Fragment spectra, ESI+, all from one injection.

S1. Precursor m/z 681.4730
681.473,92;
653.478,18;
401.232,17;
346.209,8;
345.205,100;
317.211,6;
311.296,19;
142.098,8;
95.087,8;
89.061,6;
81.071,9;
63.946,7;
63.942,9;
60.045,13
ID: Small ions: 95.087 C7H11+, 89.061 C4H9O2+, 81.071 C6H9+, 60.045 C2H6NO+. No formula scored well. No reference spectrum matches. tR 8.4 min.

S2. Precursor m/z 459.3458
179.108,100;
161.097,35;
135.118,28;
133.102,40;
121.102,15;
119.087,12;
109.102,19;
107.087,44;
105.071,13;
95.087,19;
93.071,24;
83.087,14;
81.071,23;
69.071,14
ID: Small ions: 119.087 C9H11+, 109.102 C8H13+, 107.087 C8H11+, 105.071 C8H9+, 95.087 C7H11+, 93.071 C7H9+, 83.087 C6H11+, 81.071 C6H9+, 69.071 C5H9+. No formula scored well. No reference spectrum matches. tR 8.3 min.

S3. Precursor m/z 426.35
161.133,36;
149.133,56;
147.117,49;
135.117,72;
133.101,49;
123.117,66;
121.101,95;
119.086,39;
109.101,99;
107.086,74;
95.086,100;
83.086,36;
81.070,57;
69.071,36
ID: Small ions: 119.086 C9H11+, 109.101 C8H13+, 107.086 C8H11+, 95.086 C7H11+, 83.086 C6H11+, 81.070 C6H9+, 69.071 C5H9+. No formula scored well. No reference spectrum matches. tR 8.3 min.

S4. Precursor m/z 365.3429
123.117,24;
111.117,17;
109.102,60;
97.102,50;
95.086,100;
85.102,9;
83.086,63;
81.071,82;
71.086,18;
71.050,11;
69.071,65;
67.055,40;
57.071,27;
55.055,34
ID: Small ions: 111.117 C8H15+, 109.102 C8H13+, 97.102 C7H13+, 95.086 C7H11+, 85.102 C6H13+, 83.086 C6H11+, 81.071 C6H9+, 71.086 C5H11+, 71.050 C4H7O+, 69.071 C5H9+, 67.055 C5H7+, 57.071 C4H9+, 55.055 C4H7+. No formula scored well. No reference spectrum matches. tR 8.2 min.

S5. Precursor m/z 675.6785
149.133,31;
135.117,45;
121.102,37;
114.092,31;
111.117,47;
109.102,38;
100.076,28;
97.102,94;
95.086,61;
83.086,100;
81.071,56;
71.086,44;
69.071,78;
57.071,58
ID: Small ions: 111.117 C8H15+, 109.102 C8H13+, 97.102 C7H13+, 95.086 C7H11+, 83.086 C6H11+, 81.071 C6H9+, 71.086 C5H11+, 69.071 C5H9+, 57.071 C4H9+. No formula scored well. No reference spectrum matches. tR 8.4 min.

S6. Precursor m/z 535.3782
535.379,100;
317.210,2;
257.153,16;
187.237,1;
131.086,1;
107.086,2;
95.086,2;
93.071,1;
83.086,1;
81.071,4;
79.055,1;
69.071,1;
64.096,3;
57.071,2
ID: Small ions: 131.086 C10H11+, 107.086 C8H11+, 95.086 C7H11+, 93.071 C7H9+, 83.086 C6H11+, 81.071 C6H9+, 79.055 C6H7+, 69.071 C5H9+, 57.071 C4H9+. No formula scored well. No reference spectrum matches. tR 8.2 min.

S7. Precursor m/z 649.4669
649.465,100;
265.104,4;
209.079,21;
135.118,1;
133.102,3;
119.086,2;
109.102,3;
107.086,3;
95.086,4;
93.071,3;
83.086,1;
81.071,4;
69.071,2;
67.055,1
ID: Small ions: 119.086 C9H11+, 109.102 C8H13+, 107.086 C8H11+, 95.086 C7H11+, 93.071 C7H9+, 83.086 C6H11+, 81.071 C6H9+, 69.071 C5H9+, 67.055 C5H7+. No formula scored well. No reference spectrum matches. tR 8.2 min.

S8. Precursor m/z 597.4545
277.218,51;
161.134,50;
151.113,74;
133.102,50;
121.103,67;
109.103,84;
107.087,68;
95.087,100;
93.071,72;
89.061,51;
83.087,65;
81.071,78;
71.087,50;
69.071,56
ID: Small ions: 151.113 C10H15O+, 109.103 C8H13+, 107.087 C8H11+, 95.087 C7H11+, 93.071 C7H9+, 89.061 C4H9O2+, 83.087 C6H11+, 81.071 C6H9+, 71.087 C5H11+, 69.071 C5H9+. Often a marker: 89.061 (polyethylene glycol unit); isomers are possible. No formula scored well. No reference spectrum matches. tR 8.4 min.

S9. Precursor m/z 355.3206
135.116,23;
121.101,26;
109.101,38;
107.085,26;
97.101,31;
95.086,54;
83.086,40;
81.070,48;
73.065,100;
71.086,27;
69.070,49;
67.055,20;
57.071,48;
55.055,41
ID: Small ions: 109.101 C8H13+, 107.085 C8H11+, 97.101 C7H13+, 95.086 C7H11+, 83.086 C6H11+, 81.070 C6H9+, 71.086 C5H11+, 69.070 C5H9+, 67.055 C5H7+, 57.071 C4H9+, 55.055 C4H7+. No formula scored well. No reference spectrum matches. tR 8.3 min.

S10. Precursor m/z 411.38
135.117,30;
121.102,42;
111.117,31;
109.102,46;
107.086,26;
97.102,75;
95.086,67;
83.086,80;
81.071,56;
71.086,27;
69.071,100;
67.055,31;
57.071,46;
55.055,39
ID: Small ions: 111.117 C8H15+, 109.102 C8H13+, 107.086 C8H11+, 97.102 C7H13+, 95.086 C7H11+, 83.086 C6H11+, 81.071 C6H9+, 71.086 C5H11+, 69.071 C5H9+, 67.055 C5H7+, 57.071 C4H9+, 55.055 C4H7+. No formula scored well. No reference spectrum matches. tR 8.4 min.

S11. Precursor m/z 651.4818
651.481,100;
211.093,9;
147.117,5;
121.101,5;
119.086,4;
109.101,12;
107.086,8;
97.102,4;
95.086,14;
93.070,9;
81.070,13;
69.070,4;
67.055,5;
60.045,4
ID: Small ions: 119.086 C9H11+, 109.101 C8H13+, 107.086 C8H11+, 97.102 C7H13+, 95.086 C7H11+, 93.070 C7H9+, 81.070 C6H9+, 69.070 C5H9+, 67.055 C5H7+, 60.045 C2H6NO+. No formula scored well. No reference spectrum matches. tR 8.3 min.

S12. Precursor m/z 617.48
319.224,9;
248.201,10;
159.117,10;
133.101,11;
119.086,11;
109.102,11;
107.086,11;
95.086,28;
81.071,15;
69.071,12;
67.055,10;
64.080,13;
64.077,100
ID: Small ions: 119.086 C9H11+, 109.102 C8H13+, 107.086 C8H11+, 95.086 C7H11+, 81.071 C6H9+, 69.071 C5H9+, 67.055 C5H7+. No formula scored well. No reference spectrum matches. tR 8.3 min.

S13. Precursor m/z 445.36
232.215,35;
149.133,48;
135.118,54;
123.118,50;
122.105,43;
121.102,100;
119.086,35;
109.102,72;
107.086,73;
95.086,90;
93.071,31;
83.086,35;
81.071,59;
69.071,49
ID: Small ions: 119.086 C9H11+, 109.102 C8H13+, 107.086 C8H11+, 95.086 C7H11+, 93.071 C7H9+, 83.086 C6H11+, 81.071 C6H9+, 69.071 C5H9+. No formula scored well. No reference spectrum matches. tR 8.3 min.

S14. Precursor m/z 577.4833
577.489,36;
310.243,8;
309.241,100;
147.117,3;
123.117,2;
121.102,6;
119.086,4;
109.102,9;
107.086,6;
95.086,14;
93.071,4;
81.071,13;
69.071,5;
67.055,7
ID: Small ions: 109.102 C8H13+, 107.086 C8H11+, 95.086 C7H11+, 81.071 C6H9+, 67.055 C5H7+. No formula scored well. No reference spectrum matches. tR 8.4 min.

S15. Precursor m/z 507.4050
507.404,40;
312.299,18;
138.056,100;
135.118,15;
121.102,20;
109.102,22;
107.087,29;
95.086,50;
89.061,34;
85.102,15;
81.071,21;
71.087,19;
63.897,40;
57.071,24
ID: Small ions: 138.056 C7H8NO2+, 109.102 C8H13+, 107.087 C8H11+, 95.086 C7H11+, 89.061 C4H9O2+, 85.102 C6H13+, 81.071 C6H9+, 71.087 C5H11+, 57.071 C4H9+. Often a marker: 89.061 (polyethylene glycol unit); isomers are possible. No formula scored well. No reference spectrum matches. tR 8.4 min.

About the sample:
Sample origin: Euphorbiaceae
Instrument: Q-Exactive Plus
Preparation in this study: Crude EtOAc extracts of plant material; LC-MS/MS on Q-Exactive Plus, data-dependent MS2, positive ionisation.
Material: plant crude extract
Setting: New Caledonia
Method: Q-Exactive Plus, ddMS2, positive mode
Extract: ethyl acetate
Dataset: New Caledonian Euphorbiaceae part2
